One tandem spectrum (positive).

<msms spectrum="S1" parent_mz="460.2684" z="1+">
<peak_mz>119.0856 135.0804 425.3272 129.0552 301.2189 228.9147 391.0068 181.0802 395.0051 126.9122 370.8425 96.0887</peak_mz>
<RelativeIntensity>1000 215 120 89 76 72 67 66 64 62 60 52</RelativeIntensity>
<assignment>"C9H11+" "C9H11O+" "" "C6H9O3+" "" "" "" "" "" "" "" ""</assignment>
</msms>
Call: Best ion formula, uncertain: C26H38NO6+. This scan alone may not settle the call. It comes off at 23.4 min. Energy setting: 25.

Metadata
Source: Mus musculus
Mass spectrometer: Thermo Q Exactive Plus Orbitrap
Genotype: wild type
Treatment: 24 h fasting, no NAC
Method: positive mode, reversed phase C18
Material: liver
Run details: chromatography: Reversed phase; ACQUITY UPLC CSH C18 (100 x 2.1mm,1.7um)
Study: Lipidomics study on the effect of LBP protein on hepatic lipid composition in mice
